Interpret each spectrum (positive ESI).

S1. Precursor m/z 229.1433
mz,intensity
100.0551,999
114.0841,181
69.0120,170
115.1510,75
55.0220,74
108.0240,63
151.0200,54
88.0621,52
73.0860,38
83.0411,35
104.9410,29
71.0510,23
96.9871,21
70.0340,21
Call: Best ion formula, uncertain: C12H21O4+. Another ion of the same compound would help confirm this. Some main peaks are unassigned, so the spectrum may be mixed. RT = 1324 s

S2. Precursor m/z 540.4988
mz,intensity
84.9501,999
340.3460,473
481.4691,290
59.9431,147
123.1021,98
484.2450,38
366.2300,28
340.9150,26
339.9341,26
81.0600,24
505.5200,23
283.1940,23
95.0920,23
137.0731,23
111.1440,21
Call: Best ion formula, uncertain: C33H66NO4+. RT = 1328 s

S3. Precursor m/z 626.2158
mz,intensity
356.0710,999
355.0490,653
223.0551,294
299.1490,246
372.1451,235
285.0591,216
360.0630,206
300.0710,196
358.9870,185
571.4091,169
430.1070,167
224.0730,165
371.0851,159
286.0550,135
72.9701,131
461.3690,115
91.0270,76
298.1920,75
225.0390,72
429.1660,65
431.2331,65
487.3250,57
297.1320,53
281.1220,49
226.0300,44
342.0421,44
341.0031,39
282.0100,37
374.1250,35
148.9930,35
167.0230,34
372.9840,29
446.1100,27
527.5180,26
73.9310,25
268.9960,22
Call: Reads as siloxane background ion. This scan alone may not settle the call. (p = 0.93). RT = 1328 s

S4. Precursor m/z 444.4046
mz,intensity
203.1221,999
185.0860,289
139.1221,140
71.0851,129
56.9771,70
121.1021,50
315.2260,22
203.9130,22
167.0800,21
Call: The ion is C26H54NO4+. This scan alone may not settle the call. Some main peaks are unassigned, so the spectrum may be mixed. RT = 1327 s

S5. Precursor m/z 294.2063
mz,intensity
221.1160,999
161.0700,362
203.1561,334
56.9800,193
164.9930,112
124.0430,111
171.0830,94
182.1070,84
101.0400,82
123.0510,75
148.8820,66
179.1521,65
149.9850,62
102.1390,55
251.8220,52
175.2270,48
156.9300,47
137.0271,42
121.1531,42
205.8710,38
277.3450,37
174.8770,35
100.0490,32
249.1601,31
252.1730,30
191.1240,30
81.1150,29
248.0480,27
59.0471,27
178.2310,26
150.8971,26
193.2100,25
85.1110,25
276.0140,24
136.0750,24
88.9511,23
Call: The ion is C17H28NO3+. RT = 1324 s

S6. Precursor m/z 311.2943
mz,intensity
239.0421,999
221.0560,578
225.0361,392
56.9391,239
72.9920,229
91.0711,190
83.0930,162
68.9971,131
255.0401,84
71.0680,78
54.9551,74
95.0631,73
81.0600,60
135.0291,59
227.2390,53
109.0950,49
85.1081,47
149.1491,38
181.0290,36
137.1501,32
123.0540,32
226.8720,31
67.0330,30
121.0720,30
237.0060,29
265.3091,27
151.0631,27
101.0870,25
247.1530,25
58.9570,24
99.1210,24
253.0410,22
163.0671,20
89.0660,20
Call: Best ion formula, uncertain: C20H39O2+. Some main peaks are unassigned, so the spectrum may be mixed. RT = 1324 s

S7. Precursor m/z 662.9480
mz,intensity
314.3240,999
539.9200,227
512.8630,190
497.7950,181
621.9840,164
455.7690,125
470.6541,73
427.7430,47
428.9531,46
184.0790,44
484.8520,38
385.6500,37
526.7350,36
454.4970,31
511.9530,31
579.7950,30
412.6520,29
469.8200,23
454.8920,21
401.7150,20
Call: Reads as inorganic or metal-containing ion. (p = 0.65). RT = 1326 s

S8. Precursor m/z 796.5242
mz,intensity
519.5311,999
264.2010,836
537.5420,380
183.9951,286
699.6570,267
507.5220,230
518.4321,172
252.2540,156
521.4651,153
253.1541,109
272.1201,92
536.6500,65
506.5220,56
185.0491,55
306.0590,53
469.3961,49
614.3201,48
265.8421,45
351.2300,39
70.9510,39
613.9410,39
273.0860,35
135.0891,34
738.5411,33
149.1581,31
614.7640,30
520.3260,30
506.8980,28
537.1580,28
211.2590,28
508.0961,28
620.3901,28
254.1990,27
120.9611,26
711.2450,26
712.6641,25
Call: The ion is C40H78NO12S+. This scan alone may not settle the call. RT = 1325 s

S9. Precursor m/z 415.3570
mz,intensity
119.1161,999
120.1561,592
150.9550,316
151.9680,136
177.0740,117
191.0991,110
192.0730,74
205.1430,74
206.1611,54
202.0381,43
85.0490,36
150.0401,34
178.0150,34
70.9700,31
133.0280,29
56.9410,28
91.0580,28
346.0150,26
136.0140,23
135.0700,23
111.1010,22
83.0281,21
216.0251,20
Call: The ion is C28H47O2+. This scan alone may not settle the call. Some main peaks are unassigned, so the spectrum may be mixed. RT = 1326 s

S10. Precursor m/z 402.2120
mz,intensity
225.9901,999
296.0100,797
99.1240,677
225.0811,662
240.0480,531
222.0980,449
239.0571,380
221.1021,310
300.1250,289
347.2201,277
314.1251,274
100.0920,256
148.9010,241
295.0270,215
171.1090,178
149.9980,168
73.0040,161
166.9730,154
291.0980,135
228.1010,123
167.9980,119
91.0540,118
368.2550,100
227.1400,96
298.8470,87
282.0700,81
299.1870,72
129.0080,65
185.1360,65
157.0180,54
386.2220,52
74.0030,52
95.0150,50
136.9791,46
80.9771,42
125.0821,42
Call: Reads as siloxane background ion. This scan alone may not settle the call. (p = 0.93). RT = 1327 s

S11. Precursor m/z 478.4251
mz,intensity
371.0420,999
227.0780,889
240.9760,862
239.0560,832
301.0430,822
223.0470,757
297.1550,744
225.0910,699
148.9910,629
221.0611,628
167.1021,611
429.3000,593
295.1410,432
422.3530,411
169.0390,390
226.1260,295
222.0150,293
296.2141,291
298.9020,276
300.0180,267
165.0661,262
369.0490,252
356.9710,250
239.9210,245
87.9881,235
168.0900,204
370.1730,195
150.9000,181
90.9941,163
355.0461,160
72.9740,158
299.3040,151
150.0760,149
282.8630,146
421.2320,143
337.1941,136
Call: Best ion formula, uncertain: C30H56NO3+. Some main peaks are unassigned, so the spectrum may be mixed. RT = 1327 s

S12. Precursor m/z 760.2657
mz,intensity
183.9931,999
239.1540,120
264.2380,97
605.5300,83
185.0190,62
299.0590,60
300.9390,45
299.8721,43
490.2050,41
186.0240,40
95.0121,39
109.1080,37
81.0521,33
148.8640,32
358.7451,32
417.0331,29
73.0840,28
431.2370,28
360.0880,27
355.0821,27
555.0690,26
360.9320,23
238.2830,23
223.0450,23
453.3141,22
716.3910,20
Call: Best ion formula, uncertain: C33H46NO19+. This scan alone may not settle the call. Some main peaks are unassigned, so the spectrum may be mixed. RT = 1327 s

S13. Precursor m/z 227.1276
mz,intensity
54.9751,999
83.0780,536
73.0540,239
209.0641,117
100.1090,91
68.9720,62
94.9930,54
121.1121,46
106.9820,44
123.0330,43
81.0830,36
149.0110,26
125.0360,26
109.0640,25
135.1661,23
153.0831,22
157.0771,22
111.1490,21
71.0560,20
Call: The ion is C12H19O4+. This scan alone may not settle the call. Some main peaks are unassigned, so the spectrum may be mixed. RT = 1328 s

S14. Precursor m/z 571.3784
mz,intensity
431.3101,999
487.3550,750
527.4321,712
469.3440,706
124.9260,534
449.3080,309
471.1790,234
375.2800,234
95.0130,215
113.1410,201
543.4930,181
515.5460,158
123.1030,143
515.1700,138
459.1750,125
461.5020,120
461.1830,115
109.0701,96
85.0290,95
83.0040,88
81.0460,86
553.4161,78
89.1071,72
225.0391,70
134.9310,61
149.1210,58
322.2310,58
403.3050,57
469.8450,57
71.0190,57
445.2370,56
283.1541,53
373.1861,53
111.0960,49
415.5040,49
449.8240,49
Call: Formula: undetermined. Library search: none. RT = 1325 s

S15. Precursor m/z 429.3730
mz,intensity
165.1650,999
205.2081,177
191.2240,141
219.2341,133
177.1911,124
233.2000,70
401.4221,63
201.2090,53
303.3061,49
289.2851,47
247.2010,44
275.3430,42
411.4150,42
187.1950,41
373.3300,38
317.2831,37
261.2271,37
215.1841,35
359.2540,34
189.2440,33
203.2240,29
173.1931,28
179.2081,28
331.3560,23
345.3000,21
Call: The ion is C29H49O2+. This scan alone may not settle the call. RT = 1327 s

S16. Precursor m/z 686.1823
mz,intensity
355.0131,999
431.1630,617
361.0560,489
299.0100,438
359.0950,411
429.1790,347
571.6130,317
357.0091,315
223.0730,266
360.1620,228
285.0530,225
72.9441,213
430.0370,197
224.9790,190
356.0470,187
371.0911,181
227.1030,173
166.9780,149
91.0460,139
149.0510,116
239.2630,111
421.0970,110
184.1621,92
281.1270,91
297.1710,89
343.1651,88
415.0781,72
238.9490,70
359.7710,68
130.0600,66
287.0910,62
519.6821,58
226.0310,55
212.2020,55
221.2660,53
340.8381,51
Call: Reads as siloxane background ion. This scan alone may not settle the call. (p = 0.93). RT = 1325 s

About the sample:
Species: Homo sapiens
Acquired on: Orbitrap Eclipse
Study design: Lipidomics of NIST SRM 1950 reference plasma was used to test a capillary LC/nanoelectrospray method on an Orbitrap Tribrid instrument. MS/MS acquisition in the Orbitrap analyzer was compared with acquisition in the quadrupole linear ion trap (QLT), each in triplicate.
Method: MS/MS in quadrupole linear ion trap
Material: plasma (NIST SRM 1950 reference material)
Study: Maximizing MS/MS Acquisition for Lipidomics Using Capillary Separation and Orbitrap Tribrid Mass Spectrometer
Keywords: lipidomics, nanoLC, tribrid instrument
